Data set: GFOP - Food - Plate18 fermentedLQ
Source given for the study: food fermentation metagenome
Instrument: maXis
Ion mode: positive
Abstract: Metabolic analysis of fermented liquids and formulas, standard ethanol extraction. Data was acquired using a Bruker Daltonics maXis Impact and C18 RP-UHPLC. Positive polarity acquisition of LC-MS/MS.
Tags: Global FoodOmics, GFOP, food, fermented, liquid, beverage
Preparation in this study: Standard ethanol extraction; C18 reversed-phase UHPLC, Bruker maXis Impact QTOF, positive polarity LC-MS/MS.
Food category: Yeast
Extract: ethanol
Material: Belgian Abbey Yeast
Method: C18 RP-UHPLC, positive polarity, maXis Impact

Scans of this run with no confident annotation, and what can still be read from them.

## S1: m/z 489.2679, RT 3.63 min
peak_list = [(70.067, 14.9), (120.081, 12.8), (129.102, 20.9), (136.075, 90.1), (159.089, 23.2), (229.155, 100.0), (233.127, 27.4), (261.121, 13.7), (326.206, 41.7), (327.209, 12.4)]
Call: [M+H]+ of C25H36N4O6; a weak lead is CC(C)CC(N)C(=O)N1CCCC1C(=O)NC(Cc1ccc(O)cc1)C(=O)N1CCCC1C(=O)O or something close to it. Class: Polypeptides. Confidence 0.51.
Peak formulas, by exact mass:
  120.081: C8H10N+
  129.102: C6H13N2O+
  136.075: C8H10NO+
  229.155: C11H21N2O3+
  326.206: C16H28N3O4+

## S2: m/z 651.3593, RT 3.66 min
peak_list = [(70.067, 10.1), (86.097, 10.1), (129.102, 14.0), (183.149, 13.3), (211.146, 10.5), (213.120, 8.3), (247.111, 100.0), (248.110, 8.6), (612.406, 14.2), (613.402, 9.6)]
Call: Small ions: 129.102 C6H13N2O+, 86.097 C5H12N+.

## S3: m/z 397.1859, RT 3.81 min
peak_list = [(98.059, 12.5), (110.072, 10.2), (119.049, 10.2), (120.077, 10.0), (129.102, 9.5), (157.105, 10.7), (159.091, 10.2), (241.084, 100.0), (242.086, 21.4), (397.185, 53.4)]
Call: No confident match or formula.

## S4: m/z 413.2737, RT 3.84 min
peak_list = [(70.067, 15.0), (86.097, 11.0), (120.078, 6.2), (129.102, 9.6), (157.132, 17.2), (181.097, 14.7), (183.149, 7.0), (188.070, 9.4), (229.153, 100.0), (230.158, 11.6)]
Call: Small ions: 129.102 C6H13N2O+, 86.097 C5H12N+.

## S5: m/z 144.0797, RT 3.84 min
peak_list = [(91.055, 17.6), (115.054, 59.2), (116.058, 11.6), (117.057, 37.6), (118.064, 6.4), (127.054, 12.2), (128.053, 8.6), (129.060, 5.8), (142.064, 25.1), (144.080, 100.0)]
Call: Precursor loses NH3 to 127.054. Small ions: 127.054 C10H7+, 115.054 C9H7+, 91.055 C7H7+. Often a marker: 91.055 (benzyl or tropylium); isomers are possible.

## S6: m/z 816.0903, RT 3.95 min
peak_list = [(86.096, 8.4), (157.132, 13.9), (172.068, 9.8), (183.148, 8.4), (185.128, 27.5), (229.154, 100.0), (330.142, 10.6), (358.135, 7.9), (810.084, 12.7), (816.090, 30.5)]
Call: Small ions: 86.096 C5H12N+.

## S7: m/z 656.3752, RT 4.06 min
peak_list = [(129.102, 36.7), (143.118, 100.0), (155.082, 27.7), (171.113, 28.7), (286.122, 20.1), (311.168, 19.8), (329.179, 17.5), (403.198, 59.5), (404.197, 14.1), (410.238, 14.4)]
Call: Small ions: 155.082 C7H11N2O2+.

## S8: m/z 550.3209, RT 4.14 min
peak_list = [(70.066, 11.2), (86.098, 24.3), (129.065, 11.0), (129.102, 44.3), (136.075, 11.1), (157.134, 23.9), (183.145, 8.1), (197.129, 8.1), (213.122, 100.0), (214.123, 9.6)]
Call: Small ions: 157.134 C8H17N2O+, 129.065 C5H9N2O2+.

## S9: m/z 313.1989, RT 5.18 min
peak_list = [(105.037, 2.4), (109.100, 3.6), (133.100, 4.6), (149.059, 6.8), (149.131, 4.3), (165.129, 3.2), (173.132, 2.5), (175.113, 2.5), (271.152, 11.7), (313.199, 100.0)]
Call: Precursor loses C3H6 to 271.152. Small ions: 173.132 C13H17+.

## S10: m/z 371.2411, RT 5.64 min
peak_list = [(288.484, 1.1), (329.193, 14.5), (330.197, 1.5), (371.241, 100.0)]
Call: Ion C18H36NaO6+, likely [M+Na]+ of C18H36O6; structure open. Confidence 0.96.
Peak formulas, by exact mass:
  329.193: C15H30NaO6+ loss of C3H6
  371.241: precursor

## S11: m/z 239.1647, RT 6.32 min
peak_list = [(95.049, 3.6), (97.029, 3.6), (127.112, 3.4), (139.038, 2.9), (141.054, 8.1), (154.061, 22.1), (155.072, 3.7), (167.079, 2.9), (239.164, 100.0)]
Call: Small ions: 127.112 C8H15O+, 97.029 C5H5O2+.

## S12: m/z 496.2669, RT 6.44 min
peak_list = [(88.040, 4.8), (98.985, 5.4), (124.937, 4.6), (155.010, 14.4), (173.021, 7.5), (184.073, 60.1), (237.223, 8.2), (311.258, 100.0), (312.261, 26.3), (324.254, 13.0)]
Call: A weak lead: LPS 16:1, C22H42NO9P, [M+H]+. Confidence 0.63.
Peak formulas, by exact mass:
  88.040: C3H6NO2+
  155.010: C3H8O5P+
  173.021: C3H10O6P+
  184.073: C5H15NO4P+
  237.223: C16H29O+
  311.258: C19H35O3+
  324.254: C19H34NO3+

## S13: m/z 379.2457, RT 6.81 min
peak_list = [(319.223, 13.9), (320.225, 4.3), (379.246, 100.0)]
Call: Ion C20H36NaO5+, likely [M+Na]+ of C20H36O5; structure open. Confidence 0.98.
Peak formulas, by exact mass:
  319.223: C18H32NaO3+ loss of C2H4O2
  379.246: precursor
Chance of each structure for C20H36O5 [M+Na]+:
  13-acetyloxy-12-hydroxyoctadec-9-enoic acid, CCCCCC(OC(C)=O)C(O)CC=CCCCCCCCC(=O)O: 0.07
  CCCCCCCCCCCCC(OC(C)=O)C1(O)C(O)C=CC1O: 0.05
  something else: 0.88

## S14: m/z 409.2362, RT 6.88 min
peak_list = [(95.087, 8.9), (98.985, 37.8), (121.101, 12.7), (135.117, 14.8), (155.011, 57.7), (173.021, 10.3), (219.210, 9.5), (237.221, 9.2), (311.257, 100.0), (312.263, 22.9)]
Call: A weak lead: LPA 16:1, C19H37O7P, [M+H]+. Confidence 0.55.
Peak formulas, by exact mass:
  98.985: H4O4P+
  121.101: C9H13+
  135.117: C10H15+
  155.011: C3H8O5P+
  173.021: C3H10O6P+
  219.210: C16H27+
  237.221: C16H29O+
  311.257: C19H35O3+ loss of H3PO4

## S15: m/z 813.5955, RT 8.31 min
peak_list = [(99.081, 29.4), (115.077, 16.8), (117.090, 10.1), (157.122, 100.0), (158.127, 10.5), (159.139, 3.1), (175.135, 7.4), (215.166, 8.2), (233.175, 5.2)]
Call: Small ions: 157.122 C9H17O2+, 99.081 C6H11O+.
